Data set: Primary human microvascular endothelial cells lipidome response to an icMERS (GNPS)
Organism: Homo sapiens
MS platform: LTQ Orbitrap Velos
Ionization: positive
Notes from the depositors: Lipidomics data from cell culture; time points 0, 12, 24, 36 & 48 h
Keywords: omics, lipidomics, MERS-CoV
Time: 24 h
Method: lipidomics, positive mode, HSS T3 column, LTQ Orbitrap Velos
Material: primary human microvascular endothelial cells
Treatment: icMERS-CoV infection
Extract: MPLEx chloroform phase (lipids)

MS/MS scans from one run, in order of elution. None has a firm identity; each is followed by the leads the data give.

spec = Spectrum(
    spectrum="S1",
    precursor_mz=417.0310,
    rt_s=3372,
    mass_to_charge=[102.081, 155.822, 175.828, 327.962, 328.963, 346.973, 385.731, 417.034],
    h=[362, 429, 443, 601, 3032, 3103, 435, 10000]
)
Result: Reads as inorganic or metal-containing ion. This scan alone may not settle the call.

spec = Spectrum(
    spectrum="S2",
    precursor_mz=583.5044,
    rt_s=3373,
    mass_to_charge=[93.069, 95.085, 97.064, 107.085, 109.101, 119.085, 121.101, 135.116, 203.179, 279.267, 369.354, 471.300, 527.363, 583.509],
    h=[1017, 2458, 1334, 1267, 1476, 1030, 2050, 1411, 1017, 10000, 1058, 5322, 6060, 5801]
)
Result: By mass alone: 135.116 C10H15+, 121.101 C9H13+, 119.085 C9H11+, 109.101 C8H13+, 107.085 C8H11+, 97.064 C6H9O+, 95.085 C7H11+, 93.069 C7H9+. No formula scored well. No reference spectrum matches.

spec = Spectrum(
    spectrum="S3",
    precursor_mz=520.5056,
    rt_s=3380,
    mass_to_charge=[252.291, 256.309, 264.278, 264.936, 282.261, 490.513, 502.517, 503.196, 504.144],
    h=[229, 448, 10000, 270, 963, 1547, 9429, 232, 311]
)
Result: Ion formula C34H66NO2+; adduct and structure open. This scan alone may not settle the call. Some main peaks are unassigned, so the spectrum may be mixed.
